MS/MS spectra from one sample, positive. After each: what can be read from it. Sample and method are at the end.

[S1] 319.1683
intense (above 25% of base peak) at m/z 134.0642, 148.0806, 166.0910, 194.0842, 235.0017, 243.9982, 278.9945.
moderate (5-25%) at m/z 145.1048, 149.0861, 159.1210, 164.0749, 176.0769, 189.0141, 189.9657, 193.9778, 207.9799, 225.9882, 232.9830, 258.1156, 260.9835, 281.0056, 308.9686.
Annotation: Tentative composition C17H23N2O4+. This scan alone may not settle the call. Some main peaks are unassigned, so the spectrum may be mixed. Observed at 4.1 min.

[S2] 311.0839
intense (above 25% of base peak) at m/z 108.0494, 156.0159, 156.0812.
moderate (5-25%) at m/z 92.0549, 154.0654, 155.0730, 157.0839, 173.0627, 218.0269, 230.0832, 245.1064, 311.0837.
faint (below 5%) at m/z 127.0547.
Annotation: Likely Sulfadimethoxine, COc1cc(NS(=O)(=O)c2ccc(N)cc2)nc(OC)n1 (C12H14N4O4S, [M+H]+). Class: Benzene and substituted derivatives. Observed at 4.1 min.
Peak assignments: 108.0494 = C3H10NOS+ | 127.0547 = C10H7+ (C2H8N4O4S lost) | 156.0812 = C11H10N+ (CH5N3O4S lost) | 245.1064 = C12H13N4O2+ (H2O2S lost) | 311.0837 = C12H15N4O4S+ (precursor)
Chance of each structure for C12H14N4O4S [M+H]+: Sulfadimethoxine, COc1cc(NS(=O)(=O)c2ccc(N)cc2)nc(OC)n1 0.78 | sulphamoprine, COc1cc(OC)nc(NS(=O)(=O)c2ccc(N)cc2)n1 0.09 | Sulfadoxine, COc1ncnc(NS(=O)(=O)c2ccc(N)cc2)c1OC 0.05 | not listed 0.08

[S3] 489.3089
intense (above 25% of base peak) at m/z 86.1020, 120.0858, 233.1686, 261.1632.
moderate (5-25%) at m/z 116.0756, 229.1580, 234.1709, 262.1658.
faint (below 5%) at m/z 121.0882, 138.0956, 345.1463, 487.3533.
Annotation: C26H41N4O5+; most likely C26H40N4O5 as [M+H]+. No structure assigned. Some main peaks are unassigned, so the spectrum may be mixed. Observed at 4.1 min.

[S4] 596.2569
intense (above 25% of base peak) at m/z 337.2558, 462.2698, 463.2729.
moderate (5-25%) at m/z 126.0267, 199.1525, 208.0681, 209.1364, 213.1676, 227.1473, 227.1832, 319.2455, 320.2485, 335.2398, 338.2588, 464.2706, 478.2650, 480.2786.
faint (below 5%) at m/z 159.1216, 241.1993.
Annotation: Tentatively 3-Sulfocholyltaurine, CC(CCC(=O)NCCS(=O)(=O)O)C1CCC2C3C(O)CC4CC(OS(=O)(=O)O)CCC4(C)C3CC(O)C12C or a related isomer (C26H45NO10S2, [M+H]+). Observed at 4.2 min.
Peak assignments: 159.1216 = C9H19S+ | 199.1525 = C12H23S+ | 209.1364 = C13H21S+ | 213.1676 = C13H25S+ | 227.1473 = C13H23OS+ | 227.1832 = C14H27S+ | 241.1993 = C15H29S+
Chance of each structure for C26H45NO10S2 [M+H]+: 3-Sulfocholyltaurine, CC(CCC(=O)NCCS(=O)(=O)O)C1CCC2C3C(O)CC4CC(OS(=O)(=O)O)CCC4(C)C3CC(O)C12C 0.40 | CC(CCC(=O)NCCS(=O)(=O)O)C1CCC2C3C(OS(=O)(=O)O)CC4CC(O)CCC4(C)C3CC(O)C12C 0.13 | CC(CCC(=O)NCCS(=O)(=O)O)C1CCC2C3C(OS(=O)(=O)O)C(O)C4CC(O)CCC4(C)C3CCC12C 0.06 | not listed 0.41

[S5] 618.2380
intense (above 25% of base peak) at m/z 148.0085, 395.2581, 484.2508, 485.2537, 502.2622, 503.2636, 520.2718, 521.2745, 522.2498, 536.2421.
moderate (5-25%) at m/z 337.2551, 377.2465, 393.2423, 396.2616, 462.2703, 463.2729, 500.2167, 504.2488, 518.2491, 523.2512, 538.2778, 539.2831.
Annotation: Tentatively 3-Sulfocholyltaurine, CC(CCC(=O)NCCS(=O)(=O)O)C1CCC2C3C(O)CC4CC(OS(=O)(=O)O)CCC4(C)C3CC(O)C12C or a related isomer (C26H45NO10S2, [M+Na]+). Class: Steroids and steroid derivatives. Observed at 4.2 min.
Peak assignments: 520.2718 = C26H43NNaO6S+ (H2O4S lost) | 536.2421 = C24H42NO8S2+ (C2H3NaO2 lost)
Chance of each structure for C26H45NO10S2 [M+Na]+: 3-Sulfocholyltaurine, CC(CCC(=O)NCCS(=O)(=O)O)C1CCC2C3C(O)CC4CC(OS(=O)(=O)O)CCC4(C)C3CC(O)C12C 0.13 | CC(CCC(=O)NCCS(=O)(=O)O)C1CCC2C3C(OS(=O)(=O)O)CC4CC(O)CCC4(C)C3CC(O)C12C 0.09 | CC(CCC(=O)NCCS(=O)(=O)O)C1CCC2C3C(OS(=O)(=O)O)C(O)C4CC(O)CCC4(C)C3CCC12C 0.07 | not listed 0.71

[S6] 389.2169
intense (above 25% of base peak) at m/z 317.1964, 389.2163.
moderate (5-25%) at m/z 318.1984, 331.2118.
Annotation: Tentatively CCCCOCCOCCOCCOCCOCCOCCC(=O)O (C17H34O8, [M+Na]+). This scan alone may not settle the call. Observed at 4.2 min.
Chance of each structure for C17H34O8 [M+Na]+: CCCCOCCOCCOCCOCCOCCOCCC(=O)O 0.64 | not listed 0.36

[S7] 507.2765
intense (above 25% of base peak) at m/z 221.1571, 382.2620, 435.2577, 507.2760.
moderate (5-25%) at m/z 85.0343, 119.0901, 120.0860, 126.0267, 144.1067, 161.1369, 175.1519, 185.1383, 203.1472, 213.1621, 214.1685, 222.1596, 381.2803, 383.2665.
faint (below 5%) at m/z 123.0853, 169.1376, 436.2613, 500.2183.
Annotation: Tentative composition C23H43N2O8S+. Observed at 4.2 min.
Peak assignments: 119.0901 = C6H15S+ | 120.0860 = C5H14NS+ | 161.1369 = C9H21S+ | 185.1383 = C11H21S+ | 203.1472 = C11H23OS+ | 213.1621 = C11H21N2O2+ | 221.1571 = C11H25O2S+ | 435.2577 = C20H39N2O6S+ (C3H4O2 lost) | 507.2760 = C23H43N2O8S+ (precursor)

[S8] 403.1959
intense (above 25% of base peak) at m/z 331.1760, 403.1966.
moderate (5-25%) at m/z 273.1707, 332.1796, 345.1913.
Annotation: C17H32NaO9+; most likely C17H32O9 as [M+Na]+. No structure assigned. Class: Carboxylic acids and derivatives. Observed at 4.3 min.
Chance of each structure for C17H32O9 [M+Na]+: C=CCOCCOCCOCCOCCOCCOCCOCC(=O)O 0.21 | C=COCCOCCOCCOCCOCCOCCOCCC(=O)O 0.13 | C=CC(=O)OCCOCCOCCOCCOCCOCCOCCO 0.04 | not listed 0.62

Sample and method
Organism: Mus musculus
Acquired on: impact
Material: feces
Method: LC-MS C18 positive ESI, maXis Impact
Infection phase: post
Health: Chagas disease (infected)
Extract: 50% methanol
Treatment: Trypanosoma cruzi infection (CL+Luc)
Latitude and longitude as deposited: 32.84 N, 117.26 W
Time: day 14 post-infection
Tags: Chagas, fecal, Trypanosoma cruzi
Repository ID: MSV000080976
